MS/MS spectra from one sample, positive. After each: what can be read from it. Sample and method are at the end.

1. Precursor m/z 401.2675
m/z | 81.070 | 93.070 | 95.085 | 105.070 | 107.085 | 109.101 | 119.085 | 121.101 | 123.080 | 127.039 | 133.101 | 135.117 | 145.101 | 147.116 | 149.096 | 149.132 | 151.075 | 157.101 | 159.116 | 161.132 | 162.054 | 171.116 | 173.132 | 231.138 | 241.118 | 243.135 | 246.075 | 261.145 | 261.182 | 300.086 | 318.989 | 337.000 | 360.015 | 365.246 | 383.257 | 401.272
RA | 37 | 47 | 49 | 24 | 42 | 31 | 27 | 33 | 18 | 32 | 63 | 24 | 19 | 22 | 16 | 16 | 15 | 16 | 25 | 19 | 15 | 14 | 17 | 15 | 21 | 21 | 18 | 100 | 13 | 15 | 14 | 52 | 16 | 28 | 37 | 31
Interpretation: Mass differences fit H2O to 383.257, 2 H2O to 365.246. Fragments with one fitting formula: 173.132 C13H17+, 171.116 C13H15+, 161.132 C12H17+, 159.116 C12H15+, 157.101 C12H13+, 149.132 C11H17+, 149.096 C10H13O+, 147.116 C11H15+, 145.101 C11H13+, 135.117 C10H15+, 127.039 C6H7O3+, 123.080 C8H11O+, 119.085 C9H11+, 109.101 C8H13+, 107.085 C8H11+, 105.070 C8H9+, 95.085 C7H11+, 93.070 C7H9+, 81.070 C6H9+. RT = 4.1 min

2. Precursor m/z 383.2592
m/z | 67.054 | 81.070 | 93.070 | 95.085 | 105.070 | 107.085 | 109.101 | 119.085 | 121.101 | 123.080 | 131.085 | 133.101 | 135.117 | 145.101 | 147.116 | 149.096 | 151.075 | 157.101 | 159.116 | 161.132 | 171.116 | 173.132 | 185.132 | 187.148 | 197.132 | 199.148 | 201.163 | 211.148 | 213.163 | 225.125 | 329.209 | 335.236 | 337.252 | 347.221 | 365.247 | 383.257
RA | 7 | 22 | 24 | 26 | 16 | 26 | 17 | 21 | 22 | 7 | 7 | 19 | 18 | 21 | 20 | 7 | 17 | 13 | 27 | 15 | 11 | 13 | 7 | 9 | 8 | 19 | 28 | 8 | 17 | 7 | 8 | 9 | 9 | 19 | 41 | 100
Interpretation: Tentative composition C25H35O3+. RT = 4.3 min.
Fragment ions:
383.257 precursor
365.247 C25H33O2+
337.252 C24H33O+
335.236 C24H31O+
329.209 C21H29O3+
213.163 C16H21+
211.148 C16H19+
201.163 C15H21+
199.148 C15H19+
197.132 C15H17+
187.148 C14H19+
185.132 C14H17+
173.132 C13H17+
171.116 C13H15+
161.132 C12H17+
159.116 C12H15+
157.101 C12H13+
151.075 C9H11O2+
149.096 C10H13O+
147.116 C11H15+
145.101 C11H13+
135.117 C10H15+
131.085 C10H11+
123.080 C8H11O+
119.085 C9H11+
109.101 C8H13+
107.085 C8H11+
105.070 C8H9+
95.085 C7H11+
93.070 C7H9+
81.070 C6H9+
67.054 C5H7+

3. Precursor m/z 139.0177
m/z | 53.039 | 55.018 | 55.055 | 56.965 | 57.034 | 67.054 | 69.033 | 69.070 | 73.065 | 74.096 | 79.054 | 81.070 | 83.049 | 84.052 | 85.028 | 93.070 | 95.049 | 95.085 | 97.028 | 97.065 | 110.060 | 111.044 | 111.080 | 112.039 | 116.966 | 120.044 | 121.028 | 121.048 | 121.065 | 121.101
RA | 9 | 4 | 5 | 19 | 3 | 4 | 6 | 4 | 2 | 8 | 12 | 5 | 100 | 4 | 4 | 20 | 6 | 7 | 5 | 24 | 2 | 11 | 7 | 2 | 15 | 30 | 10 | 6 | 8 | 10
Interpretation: Likely calcium adduct ion: CaC4H7N2O+. A better scan would help confirm this. RT = 4.4 min

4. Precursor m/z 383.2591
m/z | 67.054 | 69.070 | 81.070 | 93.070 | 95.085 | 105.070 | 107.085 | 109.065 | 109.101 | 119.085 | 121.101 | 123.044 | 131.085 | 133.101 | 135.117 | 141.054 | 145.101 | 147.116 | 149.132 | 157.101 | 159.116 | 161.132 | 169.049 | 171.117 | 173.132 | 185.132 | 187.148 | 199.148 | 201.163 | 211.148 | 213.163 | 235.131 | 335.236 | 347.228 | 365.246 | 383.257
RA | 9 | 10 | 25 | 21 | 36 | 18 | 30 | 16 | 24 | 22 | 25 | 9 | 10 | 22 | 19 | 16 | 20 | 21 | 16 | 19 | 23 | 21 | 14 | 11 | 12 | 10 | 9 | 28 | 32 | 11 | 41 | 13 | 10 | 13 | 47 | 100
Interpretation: Tentative composition C25H35O3+. RT = 4.4 min.
Fragment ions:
383.257 precursor
365.246 C25H33O2+
335.236 C24H31O+
213.163 C16H21+
211.148 C16H19+
201.163 C15H21+
199.148 C15H19+
187.148 C14H19+
185.132 C14H17+
173.132 C13H17+
171.117 C13H15+
161.132 C12H17+
159.116 C12H15+
157.101 C12H13+
149.132 C11H17+
147.116 C11H15+
145.101 C11H13+
141.054 C7H9O3+
135.117 C10H15+
131.085 C10H11+
123.044 C7H7O2+
119.085 C9H11+
109.101 C8H13+
109.065 C7H9O+
107.085 C8H11+
105.070 C8H9+
95.085 C7H11+
93.070 C7H9+
81.070 C6H9+
69.070 C5H9+
67.054 C5H7+

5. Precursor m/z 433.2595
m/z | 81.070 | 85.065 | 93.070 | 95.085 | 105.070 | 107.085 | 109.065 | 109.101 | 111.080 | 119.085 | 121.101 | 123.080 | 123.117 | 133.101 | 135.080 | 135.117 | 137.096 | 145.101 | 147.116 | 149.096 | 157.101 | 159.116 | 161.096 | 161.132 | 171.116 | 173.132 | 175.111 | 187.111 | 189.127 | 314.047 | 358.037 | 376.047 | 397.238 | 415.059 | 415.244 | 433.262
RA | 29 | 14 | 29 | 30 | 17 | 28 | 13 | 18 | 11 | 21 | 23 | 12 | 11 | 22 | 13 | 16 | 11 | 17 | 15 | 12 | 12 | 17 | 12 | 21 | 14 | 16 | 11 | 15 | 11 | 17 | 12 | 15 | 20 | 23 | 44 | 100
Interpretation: Mass differences fit 2 H2O to 397.238. Fragments with one fitting formula: 173.132 C13H17+, 171.116 C13H15+, 161.132 C12H17+, 159.116 C12H15+, 157.101 C12H13+, 149.096 C10H13O+, 147.116 C11H15+, 145.101 C11H13+, 137.096 C9H13O+, 135.117 C10H15+, 135.080 C9H11O+, 123.117 C9H15+, 123.080 C8H11O+, 119.085 C9H11+, 111.080 C7H11O+, 109.101 C8H13+, 109.065 C7H9O+, 107.085 C8H11+, 105.070 C8H9+, 95.085 C7H11+, 93.070 C7H9+, 85.065 C5H9O+, 81.070 C6H9+. RT = 4.5 min

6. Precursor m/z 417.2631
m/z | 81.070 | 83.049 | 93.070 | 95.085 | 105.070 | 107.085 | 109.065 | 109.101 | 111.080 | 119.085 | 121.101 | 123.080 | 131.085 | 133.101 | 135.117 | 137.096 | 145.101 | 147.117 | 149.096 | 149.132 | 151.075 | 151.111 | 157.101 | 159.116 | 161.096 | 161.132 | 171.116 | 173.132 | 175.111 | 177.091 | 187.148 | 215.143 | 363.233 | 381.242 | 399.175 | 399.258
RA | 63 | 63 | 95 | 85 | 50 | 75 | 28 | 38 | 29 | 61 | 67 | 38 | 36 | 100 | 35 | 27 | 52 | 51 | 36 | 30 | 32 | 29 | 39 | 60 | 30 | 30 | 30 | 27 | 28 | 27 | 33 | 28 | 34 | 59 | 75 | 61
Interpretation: Likely formula C25H36O5 ([M+H]+, ion C25H37O5+). RT = 4.5 min.
Fragment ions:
381.242 C25H33O3+
215.143 C15H19O+
187.148 C14H19+
177.091 C11H13O2+
175.111 C12H15O+
173.132 C13H17+
171.116 C13H15+
161.132 C12H17+
161.096 C11H13O+
159.116 C12H15+
157.101 C12H13+
151.111 C10H15O+
151.075 C9H11O2+
149.132 C11H17+
149.096 C10H13O+
147.117 C11H15+
145.101 C11H13+
137.096 C9H13O+
135.117 C10H15+
131.085 C10H11+
123.080 C8H11O+
119.085 C9H11+
111.080 C7H11O+
109.101 C8H13+
109.065 C7H9O+
107.085 C8H11+
105.070 C8H9+
95.085 C7H11+
93.070 C7H9+
83.049 C5H7O+
81.070 C6H9+

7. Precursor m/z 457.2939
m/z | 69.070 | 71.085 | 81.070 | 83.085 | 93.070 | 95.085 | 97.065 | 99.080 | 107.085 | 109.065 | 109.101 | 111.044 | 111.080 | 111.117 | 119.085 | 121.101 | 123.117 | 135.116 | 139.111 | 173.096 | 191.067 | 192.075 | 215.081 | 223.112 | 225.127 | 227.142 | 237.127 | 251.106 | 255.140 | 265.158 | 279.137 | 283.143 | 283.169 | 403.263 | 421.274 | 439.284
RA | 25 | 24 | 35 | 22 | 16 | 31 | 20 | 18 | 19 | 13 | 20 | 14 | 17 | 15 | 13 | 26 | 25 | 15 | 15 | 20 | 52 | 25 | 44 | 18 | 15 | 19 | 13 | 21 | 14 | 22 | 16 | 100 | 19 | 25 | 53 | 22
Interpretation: Tentative composition C28H41O5+. RT = 4.5 min.
Fragment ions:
439.284 C28H39O4+
421.274 C28H37O3+
403.263 C28H35O2+
283.169 C19H23O2+
265.158 C19H21O+
251.106 C17H15O2+
237.127 C17H17O+
227.142 C16H19O+
225.127 C16H17O+
223.112 C16H15O+
173.096 C12H13O+
139.111 C9H15O+
135.116 C10H15+
123.117 C9H15+
119.085 C9H11+
111.117 C8H15+
111.080 C7H11O+
111.044 C6H7O2+
109.101 C8H13+
109.065 C7H9O+
107.085 C8H11+
99.080 C6H11O+
97.065 C6H9O+
95.085 C7H11+
93.070 C7H9+
83.085 C6H11+
81.070 C6H9+
71.085 C5H11+
69.070 C5H9+

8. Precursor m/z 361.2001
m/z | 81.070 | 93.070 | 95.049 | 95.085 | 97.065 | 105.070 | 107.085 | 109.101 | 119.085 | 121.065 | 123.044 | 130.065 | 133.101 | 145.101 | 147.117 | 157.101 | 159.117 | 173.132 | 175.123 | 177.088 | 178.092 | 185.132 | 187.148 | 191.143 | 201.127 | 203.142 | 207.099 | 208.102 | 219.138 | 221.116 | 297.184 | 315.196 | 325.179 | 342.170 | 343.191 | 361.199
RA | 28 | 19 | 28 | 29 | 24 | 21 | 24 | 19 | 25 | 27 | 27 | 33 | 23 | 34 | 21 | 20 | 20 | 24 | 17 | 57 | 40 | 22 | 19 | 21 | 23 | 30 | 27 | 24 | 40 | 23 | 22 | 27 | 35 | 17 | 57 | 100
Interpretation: Likely formula C21H28O5 ([M+H]+, ion C21H29O5+). RT = 4.5 min.
Fragment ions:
361.199 precursor
343.191 C21H27O4+
325.179 C21H25O3+
315.196 C20H27O3+
297.184 C20H25O2+
221.116 C13H17O3+
219.138 C14H19O2+
203.142 C14H19O+
201.127 C14H17O+
191.143 C13H19O+
187.148 C14H19+
185.132 C14H17+
173.132 C13H17+
159.117 C12H15+
157.101 C12H13+
147.117 C11H15+
145.101 C11H13+
123.044 C7H7O2+
121.065 C8H9O+
119.085 C9H11+
109.101 C8H13+
107.085 C8H11+
105.070 C8H9+
97.065 C6H9O+
95.085 C7H11+
95.049 C6H7O+
93.070 C7H9+
81.070 C6H9+

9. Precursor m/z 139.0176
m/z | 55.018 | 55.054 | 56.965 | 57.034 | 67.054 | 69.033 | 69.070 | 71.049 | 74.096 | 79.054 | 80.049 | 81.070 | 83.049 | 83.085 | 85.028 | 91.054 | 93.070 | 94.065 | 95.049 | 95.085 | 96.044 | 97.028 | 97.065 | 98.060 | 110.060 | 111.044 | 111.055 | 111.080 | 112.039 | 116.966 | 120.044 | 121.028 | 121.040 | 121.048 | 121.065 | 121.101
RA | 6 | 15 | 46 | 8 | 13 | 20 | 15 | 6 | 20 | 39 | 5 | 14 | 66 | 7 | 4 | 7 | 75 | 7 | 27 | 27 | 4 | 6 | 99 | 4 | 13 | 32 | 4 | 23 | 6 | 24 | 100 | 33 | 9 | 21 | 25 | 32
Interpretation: Likely calcium adduct ion: CaC4H7N2O+. A better scan would help confirm this. RT = 4.7 min

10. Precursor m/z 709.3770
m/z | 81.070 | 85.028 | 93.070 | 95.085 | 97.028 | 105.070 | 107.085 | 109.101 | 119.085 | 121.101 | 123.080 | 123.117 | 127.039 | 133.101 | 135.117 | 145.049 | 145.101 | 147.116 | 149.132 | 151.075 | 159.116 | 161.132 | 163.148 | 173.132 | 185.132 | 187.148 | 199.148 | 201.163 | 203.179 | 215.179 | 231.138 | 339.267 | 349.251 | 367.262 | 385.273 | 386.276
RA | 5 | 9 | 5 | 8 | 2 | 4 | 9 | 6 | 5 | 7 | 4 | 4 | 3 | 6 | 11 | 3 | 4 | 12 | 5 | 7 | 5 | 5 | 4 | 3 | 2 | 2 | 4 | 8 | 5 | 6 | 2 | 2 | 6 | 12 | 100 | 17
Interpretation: Mass differences fit C12H20O10 to 385.273. Candidate ion formulas, none certain: C37H57O13+ (score 0.78, explains 93%). If right, neutral C37H56O13, [M+H]+. Assuming C37H57O13+: peaks explained: 385.273 C25H37O3+, 367.262 C25H35O2+, 349.251 C25H33O+, 215.179 C16H23+, 203.179 C15H23+, 201.163 C15H21+, 161.132 C12H17+, 159.116 C12H15+, 151.075 C9H11O2+, 149.132 C11H17+, 147.116 C11H15+, 135.117 C10H15+, 119.085 C9H11+, 109.101 C8H13+, 107.085 C8H11+, 95.085 C7H11+, 93.070 C7H9+, 85.028 C4H5O2+, 81.070 C6H9+. RT = 4.7 min

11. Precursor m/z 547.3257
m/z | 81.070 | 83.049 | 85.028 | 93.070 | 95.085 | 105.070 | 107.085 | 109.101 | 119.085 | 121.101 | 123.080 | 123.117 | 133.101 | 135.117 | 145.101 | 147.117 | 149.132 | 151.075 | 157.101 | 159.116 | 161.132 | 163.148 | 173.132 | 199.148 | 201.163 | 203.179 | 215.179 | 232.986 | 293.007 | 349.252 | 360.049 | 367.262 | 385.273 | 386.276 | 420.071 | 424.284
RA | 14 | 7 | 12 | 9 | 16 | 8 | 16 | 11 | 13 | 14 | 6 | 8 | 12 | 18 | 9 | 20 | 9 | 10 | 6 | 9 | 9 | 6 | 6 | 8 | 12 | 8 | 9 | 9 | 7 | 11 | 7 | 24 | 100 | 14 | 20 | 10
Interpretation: Likely formula C31H46O8 ([M+H]+, ion C31H47O8+). RT = 4.7 min.
Fragment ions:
385.273 C25H37O3+
367.262 C25H35O2+
349.252 C25H33O+
215.179 C16H23+
203.179 C15H23+
201.163 C15H21+
199.148 C15H19+
173.132 C13H17+
163.148 C12H19+
161.132 C12H17+
159.116 C12H15+
157.101 C12H13+
151.075 C9H11O2+
149.132 C11H17+
147.117 C11H15+
145.101 C11H13+
135.117 C10H15+
123.117 C9H15+
123.080 C8H11O+
119.085 C9H11+
109.101 C8H13+
107.085 C8H11+
105.070 C8H9+
95.085 C7H11+
93.070 C7H9+
85.028 C4H5O2+
83.049 C5H7O+
81.070 C6H9+

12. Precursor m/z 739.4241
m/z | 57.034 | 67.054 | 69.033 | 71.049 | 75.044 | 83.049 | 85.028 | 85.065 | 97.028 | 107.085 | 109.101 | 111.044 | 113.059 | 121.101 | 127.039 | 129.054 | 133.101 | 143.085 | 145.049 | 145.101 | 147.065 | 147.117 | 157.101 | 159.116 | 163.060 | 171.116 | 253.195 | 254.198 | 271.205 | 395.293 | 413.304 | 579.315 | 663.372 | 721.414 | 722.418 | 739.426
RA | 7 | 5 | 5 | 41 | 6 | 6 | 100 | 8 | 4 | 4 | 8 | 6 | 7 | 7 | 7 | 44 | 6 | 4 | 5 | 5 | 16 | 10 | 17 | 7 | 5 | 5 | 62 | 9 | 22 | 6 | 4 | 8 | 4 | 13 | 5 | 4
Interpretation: [M+H]+ of C39H62O13; a weak lead is CC1OC(OC2C(OC3CCC4(C)C(=CCC5C4CCC4(C)C5CC5OC6(CCC(CO)CO6)C(C)C54)C3)OC(CO)C(O)C2O)C(O)C(O)C1O or something close to it. Likely class: Steroids and steroid derivatives. RT = 4.7 min.
Fragment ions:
739.426 precursor
721.414 C39H61O12+
579.315 C31H47O10+
413.304 C27H41O3+
395.293 C27H39O2+
271.205 C19H27O+
253.195 C19H25+
171.116 C13H15+
163.060 C6H11O5+
159.116 C12H15+
157.101 C12H13+
147.117 C11H15+
147.065 C6H11O4+
145.101 C11H13+
145.049 C6H9O4+
129.054 C6H9O3+
127.039 C6H7O3+
113.059 C6H9O2+
111.044 C6H7O2+
109.101 C8H13+
107.085 C8H11+
97.028 C5H5O2+
85.065 C5H9O+
85.028 C4H5O2+
83.049 C5H7O+
75.044 C3H7O2+
71.049 C4H7O+
69.033 C4H5O+
67.054 C5H7+
57.034 C3H5O+

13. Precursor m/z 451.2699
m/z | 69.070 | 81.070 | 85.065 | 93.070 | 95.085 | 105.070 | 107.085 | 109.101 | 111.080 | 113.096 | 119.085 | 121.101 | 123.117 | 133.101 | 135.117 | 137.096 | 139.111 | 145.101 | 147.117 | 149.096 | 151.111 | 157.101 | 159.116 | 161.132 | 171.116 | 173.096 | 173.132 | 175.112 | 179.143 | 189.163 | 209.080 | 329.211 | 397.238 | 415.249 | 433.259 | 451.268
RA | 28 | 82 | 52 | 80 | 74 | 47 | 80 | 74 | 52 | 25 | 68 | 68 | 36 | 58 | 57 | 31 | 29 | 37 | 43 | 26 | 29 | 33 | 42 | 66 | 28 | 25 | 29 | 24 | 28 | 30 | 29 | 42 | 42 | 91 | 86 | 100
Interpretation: Likely formula C25H38O7 ([M+H]+, ion C25H39O7+). RT = 4.8 min.
Fragment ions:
451.268 precursor
433.259 C25H37O6+
397.238 C25H33O4+
329.211 C21H29O3+
209.080 C11H13O4+
189.163 C14H21+
179.143 C12H19O+
175.112 C12H15O+
173.132 C13H17+
173.096 C12H13O+
171.116 C13H15+
161.132 C12H17+
159.116 C12H15+
157.101 C12H13+
151.111 C10H15O+
149.096 C10H13O+
147.117 C11H15+
145.101 C11H13+
139.111 C9H15O+
137.096 C9H13O+
135.117 C10H15+
123.117 C9H15+
119.085 C9H11+
113.096 C7H13O+
111.080 C7H11O+
109.101 C8H13+
107.085 C8H11+
105.070 C8H9+
95.085 C7H11+
93.070 C7H9+
85.065 C5H9O+
81.070 C6H9+
69.070 C5H9+

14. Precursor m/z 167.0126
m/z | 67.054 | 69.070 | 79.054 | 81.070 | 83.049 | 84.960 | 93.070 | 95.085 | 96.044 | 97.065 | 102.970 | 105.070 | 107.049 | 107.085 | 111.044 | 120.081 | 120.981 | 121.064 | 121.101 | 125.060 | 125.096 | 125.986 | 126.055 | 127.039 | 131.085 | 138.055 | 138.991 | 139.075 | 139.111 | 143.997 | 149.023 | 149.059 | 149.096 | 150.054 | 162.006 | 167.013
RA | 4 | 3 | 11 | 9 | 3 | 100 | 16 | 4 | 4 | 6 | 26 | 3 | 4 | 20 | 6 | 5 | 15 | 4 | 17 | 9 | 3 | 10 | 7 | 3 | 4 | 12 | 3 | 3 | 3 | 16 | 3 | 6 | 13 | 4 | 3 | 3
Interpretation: Likely inorganic or metal-containing ion. A better scan would help confirm this. RT = 4.8 min

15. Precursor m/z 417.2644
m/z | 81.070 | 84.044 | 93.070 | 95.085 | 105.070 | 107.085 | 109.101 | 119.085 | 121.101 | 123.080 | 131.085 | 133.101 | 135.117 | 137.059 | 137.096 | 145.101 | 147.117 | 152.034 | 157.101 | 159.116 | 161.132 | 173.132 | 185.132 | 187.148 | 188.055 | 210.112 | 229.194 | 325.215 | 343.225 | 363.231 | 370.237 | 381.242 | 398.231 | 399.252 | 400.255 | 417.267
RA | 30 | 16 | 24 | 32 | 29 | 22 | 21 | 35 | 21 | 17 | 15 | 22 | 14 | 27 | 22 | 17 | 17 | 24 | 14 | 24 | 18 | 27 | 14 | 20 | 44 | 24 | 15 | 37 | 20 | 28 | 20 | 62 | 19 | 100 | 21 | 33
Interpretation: Tentative composition C25H37O5+. A better scan would help confirm this. RT = 4.9 min.
Fragment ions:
417.267 precursor
399.252 C25H35O4+
381.242 C25H33O3+
363.231 C25H31O2+
343.225 C22H31O3+
325.215 C22H29O2+
229.194 C17H25+
187.148 C14H19+
185.132 C14H17+
173.132 C13H17+
161.132 C12H17+
159.116 C12H15+
157.101 C12H13+
147.117 C11H15+
145.101 C11H13+
137.096 C9H13O+
137.059 C8H9O2+
135.117 C10H15+
131.085 C10H11+
123.080 C8H11O+
119.085 C9H11+
109.101 C8H13+
107.085 C8H11+
105.070 C8H9+
95.085 C7H11+
93.070 C7H9+
81.070 C6H9+

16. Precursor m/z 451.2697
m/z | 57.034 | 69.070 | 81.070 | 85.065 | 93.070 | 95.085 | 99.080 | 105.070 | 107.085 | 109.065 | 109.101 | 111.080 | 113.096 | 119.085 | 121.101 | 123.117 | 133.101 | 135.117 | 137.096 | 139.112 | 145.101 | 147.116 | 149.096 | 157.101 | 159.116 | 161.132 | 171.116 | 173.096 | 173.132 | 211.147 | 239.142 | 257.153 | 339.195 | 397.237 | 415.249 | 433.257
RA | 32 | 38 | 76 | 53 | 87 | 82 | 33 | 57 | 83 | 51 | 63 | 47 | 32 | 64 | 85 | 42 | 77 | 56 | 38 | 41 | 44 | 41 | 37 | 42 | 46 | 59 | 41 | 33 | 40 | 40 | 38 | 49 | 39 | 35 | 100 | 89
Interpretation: Likely formula C25H38O7 ([M+H]+, ion C25H39O7+). RT = 4.9 min.
Fragment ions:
433.257 C25H37O6+
415.249 C25H35O5+
397.237 C25H33O4+
339.195 C22H27O3+
257.153 C17H21O2+
239.142 C17H19O+
211.147 C16H19+
173.132 C13H17+
173.096 C12H13O+
171.116 C13H15+
161.132 C12H17+
159.116 C12H15+
157.101 C12H13+
149.096 C10H13O+
147.116 C11H15+
145.101 C11H13+
139.112 C9H15O+
137.096 C9H13O+
135.117 C10H15+
123.117 C9H15+
119.085 C9H11+
113.096 C7H13O+
111.080 C7H11O+
109.101 C8H13+
109.065 C7H9O+
107.085 C8H11+
105.070 C8H9+
99.080 C6H11O+
95.085 C7H11+
93.070 C7H9+
85.065 C5H9O+
81.070 C6H9+
69.070 C5H9+
57.034 C3H5O+

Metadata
Species: Alternaria
Mass spectrometer: Q Exactive
Study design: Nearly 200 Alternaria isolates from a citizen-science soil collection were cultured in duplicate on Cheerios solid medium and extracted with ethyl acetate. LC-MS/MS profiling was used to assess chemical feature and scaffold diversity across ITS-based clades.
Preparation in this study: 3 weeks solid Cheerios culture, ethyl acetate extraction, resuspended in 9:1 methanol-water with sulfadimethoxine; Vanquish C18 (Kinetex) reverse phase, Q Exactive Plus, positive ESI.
Time: 3 weeks
Extract: ethyl acetate
Material: fungal culture extract
Method: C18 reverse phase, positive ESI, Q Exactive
Project: Chemical and Genetic Fungal Diversity
